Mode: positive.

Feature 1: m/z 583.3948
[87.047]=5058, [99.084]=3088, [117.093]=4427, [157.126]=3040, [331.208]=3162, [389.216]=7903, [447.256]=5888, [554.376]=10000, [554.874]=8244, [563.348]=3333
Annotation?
Low-mass fragments fit 117.093 C6H13O2+. Elutes at 7.9 min.

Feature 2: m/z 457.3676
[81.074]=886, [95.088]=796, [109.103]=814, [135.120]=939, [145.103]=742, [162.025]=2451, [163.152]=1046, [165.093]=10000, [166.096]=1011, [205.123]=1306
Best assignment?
Best ion formula, uncertain: C30H49O3+. A better scan would help confirm this. Estimated probability 0.79. Elutes at 8.1 min.
Peak formulas, by exact mass: 109.103 = C8H13+; 145.103 = C11H13+; 165.093 = C10H13O2+; 205.123 = C13H17O2+

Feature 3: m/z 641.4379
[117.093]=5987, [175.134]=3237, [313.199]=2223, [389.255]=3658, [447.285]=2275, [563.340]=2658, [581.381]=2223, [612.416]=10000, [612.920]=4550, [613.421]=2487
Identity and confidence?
Low-mass fragments fit 117.093 C6H13O2+. Elutes at 8.3 min.

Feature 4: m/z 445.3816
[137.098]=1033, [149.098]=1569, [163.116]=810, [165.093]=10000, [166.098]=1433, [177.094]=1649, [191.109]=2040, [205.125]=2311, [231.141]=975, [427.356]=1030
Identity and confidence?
Low-mass fragments fit 137.098 C9H13O+. Ranked ion formulas (unconfirmed): C28H49N2O2+ 0.44. Elutes at 8.3 min.

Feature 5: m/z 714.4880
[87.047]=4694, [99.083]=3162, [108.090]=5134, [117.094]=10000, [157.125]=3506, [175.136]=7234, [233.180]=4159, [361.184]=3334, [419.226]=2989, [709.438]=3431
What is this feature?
Low-mass fragments fit 157.125 C9H17O2+. Elutes at 8.4 min.

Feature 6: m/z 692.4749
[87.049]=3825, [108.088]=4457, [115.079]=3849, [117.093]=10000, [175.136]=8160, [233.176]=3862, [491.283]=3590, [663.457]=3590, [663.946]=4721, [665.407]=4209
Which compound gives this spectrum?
Low-mass fragments fit 117.093 C6H13O2+. Elutes at 8.4 min.

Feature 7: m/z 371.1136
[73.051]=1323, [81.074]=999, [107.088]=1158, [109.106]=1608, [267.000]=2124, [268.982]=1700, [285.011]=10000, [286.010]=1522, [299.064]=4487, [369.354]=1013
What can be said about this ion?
Reads as siloxane background ion. Estimated probability 0.95. Elutes at 8.5 min.

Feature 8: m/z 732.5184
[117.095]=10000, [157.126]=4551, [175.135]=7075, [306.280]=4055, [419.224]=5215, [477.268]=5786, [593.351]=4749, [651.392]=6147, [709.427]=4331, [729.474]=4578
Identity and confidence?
Unknown. Elutes at 8.6 min.

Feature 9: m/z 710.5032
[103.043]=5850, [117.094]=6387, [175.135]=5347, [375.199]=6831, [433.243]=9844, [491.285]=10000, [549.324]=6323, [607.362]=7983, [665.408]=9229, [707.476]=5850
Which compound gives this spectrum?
Unknown. Elutes at 8.6 min.

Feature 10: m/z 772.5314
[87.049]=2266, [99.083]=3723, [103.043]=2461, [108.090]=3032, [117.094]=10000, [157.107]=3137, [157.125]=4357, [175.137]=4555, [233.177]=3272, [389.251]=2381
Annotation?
Low-mass fragments fit 157.125 C9H17O2+. Elutes at 8.8 min.

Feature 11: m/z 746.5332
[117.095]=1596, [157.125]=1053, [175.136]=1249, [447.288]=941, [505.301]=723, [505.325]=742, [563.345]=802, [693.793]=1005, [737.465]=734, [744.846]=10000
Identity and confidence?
Low-mass fragments fit 157.125 C9H17O2+. Elutes at 9.1 min.

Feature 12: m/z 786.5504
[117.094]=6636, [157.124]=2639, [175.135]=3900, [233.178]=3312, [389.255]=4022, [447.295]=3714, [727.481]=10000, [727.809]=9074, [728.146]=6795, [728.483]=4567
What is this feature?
Precursor loses C3H9N to 727.481. Low-mass fragments fit 157.124 C9H17O2+. Elutes at 9.2 min.

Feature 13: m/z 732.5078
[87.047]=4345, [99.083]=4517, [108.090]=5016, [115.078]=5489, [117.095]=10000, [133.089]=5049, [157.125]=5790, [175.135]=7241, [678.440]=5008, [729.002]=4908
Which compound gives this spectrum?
Low-mass fragments fit 157.125 C9H17O2+, 115.078 C6H11O2+, 99.083 C6H11O+. Elutes at 9.4 min.

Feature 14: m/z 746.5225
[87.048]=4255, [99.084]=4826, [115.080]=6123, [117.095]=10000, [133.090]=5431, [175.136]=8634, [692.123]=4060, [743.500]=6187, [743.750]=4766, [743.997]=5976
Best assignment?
No confident match or formula. Elutes at 10.1 min.

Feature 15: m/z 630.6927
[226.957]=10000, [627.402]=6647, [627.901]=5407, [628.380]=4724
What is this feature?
Reads as inorganic or metal-containing ion. A better scan would help confirm this. Estimated probability 0.68. Elutes at 11.5 min.

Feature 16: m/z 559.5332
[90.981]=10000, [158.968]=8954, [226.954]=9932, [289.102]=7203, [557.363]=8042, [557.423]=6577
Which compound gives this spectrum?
Reads as inorganic or metal-containing ion. A better scan would help confirm this. Estimated probability 0.76. Elutes at 11.6 min.

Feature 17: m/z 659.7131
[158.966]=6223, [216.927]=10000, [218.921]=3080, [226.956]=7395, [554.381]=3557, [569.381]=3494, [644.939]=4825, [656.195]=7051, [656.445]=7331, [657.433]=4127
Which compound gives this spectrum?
Reads as inorganic or metal-containing ion. A better scan would help confirm this. Estimated probability 0.75. Elutes at 12.2 min.

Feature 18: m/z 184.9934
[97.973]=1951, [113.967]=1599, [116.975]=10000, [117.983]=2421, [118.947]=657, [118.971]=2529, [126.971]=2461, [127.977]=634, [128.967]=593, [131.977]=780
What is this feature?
Reads as inorganic or metal-containing ion. Estimated probability 0.80. Elutes at 12.3 min.

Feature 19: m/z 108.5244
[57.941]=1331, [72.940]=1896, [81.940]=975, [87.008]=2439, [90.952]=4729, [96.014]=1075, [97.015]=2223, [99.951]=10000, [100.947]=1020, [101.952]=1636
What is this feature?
Reads as inorganic or metal-containing ion. Estimated probability 0.80. Elutes at 12.4 min.

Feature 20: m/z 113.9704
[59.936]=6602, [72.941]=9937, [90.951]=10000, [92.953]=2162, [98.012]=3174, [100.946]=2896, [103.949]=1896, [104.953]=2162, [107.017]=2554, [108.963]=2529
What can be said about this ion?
Reads as inorganic or metal-containing ion. Estimated probability 0.80. Elutes at 12.4 min.

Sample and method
Organism: Mus musculus
MS platform: impact
Study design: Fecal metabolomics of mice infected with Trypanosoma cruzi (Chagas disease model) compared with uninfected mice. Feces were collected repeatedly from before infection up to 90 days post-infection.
Run details: method: LC-MS C18 positive ESI, maXis Impact; treatment: Trypanosoma cruzi infection (CL+Luc); latitude and longitude as deposited: 32.84 N, 117.26 W; material: feces; extract: 50% methanol; time: day 7 post-infection; health: Chagas disease (infected); infection phase: post
MassIVE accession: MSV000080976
